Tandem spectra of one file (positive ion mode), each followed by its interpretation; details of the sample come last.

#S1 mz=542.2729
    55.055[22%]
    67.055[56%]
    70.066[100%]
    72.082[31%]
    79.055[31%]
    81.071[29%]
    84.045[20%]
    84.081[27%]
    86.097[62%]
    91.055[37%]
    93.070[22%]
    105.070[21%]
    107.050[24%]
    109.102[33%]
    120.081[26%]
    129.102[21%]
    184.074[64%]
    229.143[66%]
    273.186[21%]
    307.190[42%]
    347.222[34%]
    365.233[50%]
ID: By mass alone: 129.102 C6H13N2O+, 120.081 C8H10N+, 109.102 C8H13+, 107.050 C7H7O+, 105.070 C8H9+, 93.070 C7H9+, 91.055 C7H7+, 86.097 C5H12N+, 84.081 C5H10N+, 84.045 C4H6NO+, 79.055 C6H7+. Possible markers: 120.081 (phenylalanine immonium), 91.055 (benzyl or tropylium), 84.081 (lysine or pipecolate immonium). Energy setting: 27.5.

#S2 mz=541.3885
    55.055[28%] (C4H7+)
    67.055[84%] (C5H7+)
    69.071[20%] (C5H9+)
    79.055[98%] (C6H7+)
    81.071[69%] (C6H9+)
    91.055[70%] (C7H7+)
    93.070[99%] (C7H9+)
    95.050[28%] (C6H7O+)
    95.086[52%] (C7H11+)
    105.070[49%] (C8H9+)
    107.086[33%] (C8H11+)
    117.070[15%] (C9H9+)
    119.086[29%] (C9H11+)
    121.101[23%] (C9H13+)
    133.101[16%] (C10H13+)
    135.117[13%] (C10H15+)
    145.101[16%] (C11H13+)
    147.117[35%] (C11H15+)
    161.133[14%] (C12H17+)
    171.117[23%] (C13H15+)
    207.138[29%] (C13H19O2+)
    541.389[100%] (precursor)
ID: Tentative composition C34H53O5+. Energy setting: 27.5.

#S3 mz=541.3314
    55.055[9%] (C4H7+)
    67.055[17%] (C5H7+)
    79.055[15%] (C6H7+)
    81.071[12%] (C6H9+)
    91.055[9%] (C7H7+)
    93.070[10%] (C7H9+)
    95.086[18%] (C7H11+)
    105.070[15%] (C8H9+)
    107.050[100%] (C7H7O+)
    107.086[10%] (C8H11+)
    119.049[8%] (C8H7O+)
    119.086[8%] (C9H11+)
    121.065[8%] (C8H9O+)
    121.101[9%] (C9H13+)
    131.049[32%] (C9H7O+)
    133.065[11%] (C9H9O+)
    133.101[11%] (C10H13+)
    237.091[65%] (C16H13O2+)
    263.107[12%] (C18H15O2+)
    287.110[8%]
    523.320[15%]
    541.330[36%] (precursor)
ID: Tentative composition C36H45O4+. (p = 0.61). Energy setting: 27.5.

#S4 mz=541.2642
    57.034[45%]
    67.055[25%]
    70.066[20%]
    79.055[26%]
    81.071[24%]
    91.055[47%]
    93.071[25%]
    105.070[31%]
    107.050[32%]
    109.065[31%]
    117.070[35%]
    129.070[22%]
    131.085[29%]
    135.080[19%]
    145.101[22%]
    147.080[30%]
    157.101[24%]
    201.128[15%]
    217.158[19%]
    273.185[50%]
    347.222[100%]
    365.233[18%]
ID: Neutral losses: C6H8O6 to 365.233, C12H20O10 to 217.158. By mass alone: 157.101 C12H13+, 147.080 C10H11O+, 145.101 C11H13+, 135.080 C9H11O+, 131.085 C10H11+, 129.070 C10H9+, 117.070 C9H9+, 109.065 C7H9O+, 107.050 C7H7O+, 105.070 C8H9+, 93.071 C7H9+, 91.055 C7H7+. Possible markers: 91.055 (benzyl or tropylium). Energy setting: 27.5.

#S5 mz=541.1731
    67.055[6%] (C5H7+)
    69.071[7%] (C5H9+)
    72.938[5%]
    81.071[13%] (C6H9+)
    90.948[5%]
    93.070[6%] (C7H9+)
    95.086[8%] (C7H11+)
    105.070[7%] (C8H9+)
    119.086[5%] (C9H11+)
    132.958[56%]
    144.958[8%]
    150.969[39%] (C3H6Cl2NaO+)
    162.969[15%] (C4H6Cl2NaO+)
    174.969[100%] (C5H6Cl2NaO+)
    192.979[15%] (C5H8Cl2NaO2+)
    200.948[14%] (C6H4Cl2NaO2+)
    216.979[7%] (C7H8Cl2NaO2+)
    218.959[14%] (C6H6Cl2NaO3+)
    234.990[5%] (C7H10Cl2NaO3+)
    242.959[9%] (C8H6Cl2NaO3+)
    260.969[41%] (C8H8Cl2NaO4+)
    278.979[11%]
ID: Tentative composition C25H36Cl2NaO7+. (p = 0.59). Energy setting: 27.5.

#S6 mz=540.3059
    55.055[7%] (C4H7+)
    56.050[4%]
    57.034[7%] (C3H5O+)
    67.055[28%] (C5H7+)
    69.071[8%] (C5H9+)
    71.074[10%]
    79.055[15%] (C6H7+)
    81.071[26%] (C6H9+)
    86.097[56%] (C5H12N+)
    91.054[7%] (C7H7+)
    93.070[16%] (C7H9+)
    95.086[21%] (C7H11+)
    104.107[4%] (C5H14NO+)
    105.070[4%] (C8H9+)
    107.086[8%] (C8H11+)
    109.101[7%] (C8H13+)
    121.101[5%] (C9H13+)
    146.982[100%] (C2H5NaO4P+)
    335.258[25%] (C21H35O3+)
    357.239[12%]
    481.233[81%] (C23H39NaO7P+ loss of C3H9N)
    540.306[29%] (precursor)
ID: Tentatively the lipid LPC 18:3 (C26H48NO7P, [M+Na]+). (p = 0.63). Energy setting: 27.5.

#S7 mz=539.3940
    55.055[33%] (C4H7+)
    57.071[61%] (C4H9+)
    67.055[80%] (C5H7+)
    69.071[63%] (C5H9+)
    71.086[34%] (C5H11+)
    79.055[58%] (C6H7+)
    81.071[64%] (C6H9+)
    85.102[25%] (C6H13+)
    91.055[44%] (C7H7+)
    93.070[51%] (C7H9+)
    95.050[38%] (C6H7O+)
    95.086[64%] (C7H11+)
    105.070[100%] (C8H9+)
    107.086[38%] (C8H11+)
    131.026[37%]
    135.117[30%] (C10H15+)
    145.101[28%] (C11H13+)
    163.112[41%] (C11H15O+)
    227.128[89%] (C12H19O4+)
    283.154[41%] (C15H23O5+)
    313.273[67%]
    521.383[46%]
ID: Tentative composition C31H55O7+. Energy setting: 27.5.

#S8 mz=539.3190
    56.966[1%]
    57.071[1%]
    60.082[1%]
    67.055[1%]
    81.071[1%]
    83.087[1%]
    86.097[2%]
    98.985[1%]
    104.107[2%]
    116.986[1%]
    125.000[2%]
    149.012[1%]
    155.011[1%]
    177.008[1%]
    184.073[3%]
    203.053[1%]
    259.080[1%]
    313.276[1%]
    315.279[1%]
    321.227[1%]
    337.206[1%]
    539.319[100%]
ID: By mass alone: 104.107 C5H14NO+, 86.097 C5H12N+. Possible markers: 104.107 (choline). Energy setting: 27.5.

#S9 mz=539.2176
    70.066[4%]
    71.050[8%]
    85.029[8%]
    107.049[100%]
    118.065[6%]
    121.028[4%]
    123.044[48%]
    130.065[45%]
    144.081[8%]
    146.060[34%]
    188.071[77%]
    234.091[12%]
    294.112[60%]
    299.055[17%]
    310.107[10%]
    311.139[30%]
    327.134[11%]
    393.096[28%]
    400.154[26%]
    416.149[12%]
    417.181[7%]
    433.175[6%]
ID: By mass alone: 146.060 C9H8NO+, 144.081 C10H10N+, 130.065 C9H8N+, 123.044 C7H7O2+, 118.065 C8H8N+, 107.049 C7H7O+, 85.029 C4H5O2+. Possible markers: 130.065 (indole methylene). Energy setting: 27.5.

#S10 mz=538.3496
    60.082[7%] (C3H10N+)
    71.074[3%]
    86.097[31%] (C5H12N+)
    98.984[3%]
    104.107[5%] (C5H14NO+)
    125.000[21%] (C2H6O4P+)
    184.073[100%] (C5H15NO4P+)
    520.339[2%]
    538.350[7%] (precursor)
ID: C26H53NO8P+; most likely C26H52NO8P as [M+H]+. No structure assigned. Likely class: Glycerophospholipids. (p = 0.75). Energy setting: 27.5.

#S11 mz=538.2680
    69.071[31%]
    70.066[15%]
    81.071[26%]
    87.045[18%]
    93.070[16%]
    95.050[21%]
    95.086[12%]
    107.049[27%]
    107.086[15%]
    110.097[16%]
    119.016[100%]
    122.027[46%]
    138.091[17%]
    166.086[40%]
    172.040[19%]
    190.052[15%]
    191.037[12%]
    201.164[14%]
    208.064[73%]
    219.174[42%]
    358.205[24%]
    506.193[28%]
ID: Neutral losses: C6H12O6 to 358.205. By mass alone: 138.091 C8H12NO+, 110.097 C7H12N+, 107.086 C8H11+, 107.049 C7H7O+, 95.086 C7H11+, 95.050 C6H7O+, 93.070 C7H9+, 87.045 C4H7O2+, 81.071 C6H9+. Formula candidates: C24H44NO10S+ (score 0.32, explains 82%). Energy setting: 27.5.

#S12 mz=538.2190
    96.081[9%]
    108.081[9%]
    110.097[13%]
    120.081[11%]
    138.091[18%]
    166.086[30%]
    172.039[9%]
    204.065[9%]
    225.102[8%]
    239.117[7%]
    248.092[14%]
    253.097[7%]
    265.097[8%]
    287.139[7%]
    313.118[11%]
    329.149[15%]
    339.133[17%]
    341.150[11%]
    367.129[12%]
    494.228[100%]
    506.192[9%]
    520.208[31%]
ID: By mass alone: 138.091 C8H12NO+, 120.081 C8H10N+, 110.097 C7H12N+, 108.081 C7H10N+, 96.081 C6H10N+. Formula candidates: C24H38NNaO9P+ (score 0.09, explains 96%). Energy setting: 27.5.

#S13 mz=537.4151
    55.055[23%] (C4H7+)
    57.034[18%] (C3H5O+)
    57.071[43%] (C4H9+)
    67.055[51%] (C5H7+)
    71.086[29%] (C5H11+)
    79.055[65%] (C6H7+)
    81.071[53%] (C6H9+)
    83.050[21%] (C5H7O+)
    83.086[22%] (C6H11+)
    91.055[50%] (C7H7+)
    93.070[54%] (C7H9+)
    95.050[21%] (C6H7O+)
    95.086[45%] (C7H11+)
    105.070[42%] (C8H9+)
    109.102[18%] (C8H13+)
    119.086[28%] (C9H11+)
    147.117[33%] (C11H15+)
    171.117[31%] (C13H15+)
    207.138[34%] (C13H19O2+)
    281.175[100%] (C16H25O4+)
    313.273[63%]
    519.405[87%] (C32H55O5+ loss of H2O)
ID: Tentative composition C32H57O6+. Energy setting: 27.5.

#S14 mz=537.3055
    55.055[36%] (C4H7+)
    67.055[66%] (C5H7+)
    69.034[39%] (C4H5O+)
    69.071[58%] (C5H9+)
    79.055[58%] (C6H7+)
    81.070[100%] (C6H9+)
    85.029[61%] (C4H5O2+)
    91.055[44%] (C7H7+)
    93.070[77%] (C7H9+)
    95.086[70%] (C7H11+)
    105.070[73%] (C8H9+)
    107.086[73%] (C8H11+)
    109.101[85%] (C8H13+)
    119.086[68%] (C9H11+)
    121.101[39%] (C9H13+)
    127.112[55%] (C8H15O+)
    131.086[38%] (C10H11+)
    133.101[41%] (C10H13+)
    145.101[47%] (C11H13+)
    147.117[34%] (C11H15+)
    159.117[51%] (C12H15+)
    365.232[35%]
ID: Tentative composition C29H45O9+. (p = 0.81). Energy setting: 27.5.

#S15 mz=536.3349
    60.082[7%] (C3H10N+)
    71.074[3%]
    86.097[32%] (C5H12N+)
    98.985[3%]
    104.107[4%]
    125.000[19%] (C2H6O4P+)
    184.073[100%] (C5H15NO4P+)
    518.321[1%]
    536.336[4%] (precursor)
ID: C26H51NO8P+; most likely C26H50NO8P as [M+H]+. No structure assigned. Likely class: Glycerophospholipids. (p = 0.97). Energy setting: 27.5.

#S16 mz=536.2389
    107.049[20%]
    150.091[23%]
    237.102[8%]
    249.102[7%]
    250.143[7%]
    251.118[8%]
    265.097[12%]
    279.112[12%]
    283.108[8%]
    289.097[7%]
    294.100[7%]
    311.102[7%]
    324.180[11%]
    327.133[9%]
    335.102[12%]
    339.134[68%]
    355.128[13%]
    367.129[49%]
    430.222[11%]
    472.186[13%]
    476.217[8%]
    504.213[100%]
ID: C29H34N3O7+; most likely C29H33N3O7 as [M+H]+. No structure assigned. Energy setting: 27.5.

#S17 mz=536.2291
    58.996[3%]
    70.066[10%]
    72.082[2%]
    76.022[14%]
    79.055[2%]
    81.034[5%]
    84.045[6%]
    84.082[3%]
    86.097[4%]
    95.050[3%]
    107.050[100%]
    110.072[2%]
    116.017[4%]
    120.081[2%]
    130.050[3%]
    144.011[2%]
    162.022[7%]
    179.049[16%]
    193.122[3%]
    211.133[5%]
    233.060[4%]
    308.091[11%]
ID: By mass alone: 107.050 C7H7O+, 84.045 C4H6NO+. Energy setting: 27.5.

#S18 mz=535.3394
    67.055[2%] (C5H7+)
    79.055[2%] (C6H7+)
    81.071[5%] (C6H9+)
    93.070[4%] (C7H9+)
    95.086[4%] (C7H11+)
    105.071[5%] (C8H9+)
    107.086[5%] (C8H11+)
    109.102[3%] (C8H13+)
    119.086[4%] (C9H11+)
    121.101[3%] (C9H13+)
    123.117[4%] (C9H15+)
    131.086[3%] (C10H11+)
    133.102[4%] (C10H13+)
    145.102[4%] (C11H13+)
    147.117[2%] (C11H15+)
    157.102[2%] (C12H13+)
    159.117[3%] (C12H15+)
    175.149[2%] (C13H19+)
    340.235[2%]
    475.318[15%] (C30H44NaO3+ loss of C2H4O2)
    516.349[3%]
    535.340[100%] (precursor)
ID: Tentative composition C32H48NaO5+. (p = 0.83). Energy setting: 27.5.

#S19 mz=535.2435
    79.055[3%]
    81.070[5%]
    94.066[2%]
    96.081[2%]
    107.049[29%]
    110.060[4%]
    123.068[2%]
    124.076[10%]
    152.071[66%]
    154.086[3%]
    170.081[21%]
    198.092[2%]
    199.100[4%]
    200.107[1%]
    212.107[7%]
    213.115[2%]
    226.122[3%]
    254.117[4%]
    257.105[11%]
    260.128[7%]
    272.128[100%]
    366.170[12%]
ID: By mass alone: 170.081 C8H12NO3+, 152.071 C8H10NO2+, 124.076 C7H10NO+, 107.049 C7H7O+. Energy setting: 27.5.

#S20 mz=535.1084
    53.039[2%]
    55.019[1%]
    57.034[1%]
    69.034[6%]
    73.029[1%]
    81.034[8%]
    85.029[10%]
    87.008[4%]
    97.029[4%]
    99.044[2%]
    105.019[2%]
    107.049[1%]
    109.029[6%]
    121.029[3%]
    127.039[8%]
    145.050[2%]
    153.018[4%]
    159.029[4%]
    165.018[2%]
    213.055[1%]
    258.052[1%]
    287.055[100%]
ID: Composition C24H23O14+; not identified further. Energy setting: 27.5.

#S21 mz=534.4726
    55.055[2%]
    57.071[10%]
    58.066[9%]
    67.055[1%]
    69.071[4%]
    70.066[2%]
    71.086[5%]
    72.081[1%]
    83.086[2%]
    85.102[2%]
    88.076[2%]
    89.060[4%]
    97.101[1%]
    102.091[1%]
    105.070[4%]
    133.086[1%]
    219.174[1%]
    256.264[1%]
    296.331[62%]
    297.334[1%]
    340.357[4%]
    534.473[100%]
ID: By mass alone: 105.070 C8H9+, 89.060 C4H9O2+, 71.086 C5H11+. Energy setting: 27.5.

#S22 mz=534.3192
    56.050[1%]
    58.066[1%]
    60.082[16%] (C3H10N+)
    67.055[2%]
    71.074[6%]
    81.071[2%]
    86.097[41%] (C5H12N+)
    93.070[1%]
    95.086[1%]
    98.985[4%]
    104.107[100%] (C5H14NO+)
    125.000[25%] (C2H6O4P+)
    184.073[63%] (C5H15NO4P+)
    258.110[1%]
    348.263[2%]
    366.272[2%]
    422.298[5%]
    440.310[1%]
    516.309[5%] (C26H47NO7P+ loss of H2O)
    534.319[24%] (precursor)
ID: Likely the lipid PC 18:2 (C26H48NO8P, [M+H]+). (p = 0.87). Energy setting: 27.5.

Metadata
Species named by the depositors: Cucurbita moschata
Mass spectrometer: Q Exactive
Study: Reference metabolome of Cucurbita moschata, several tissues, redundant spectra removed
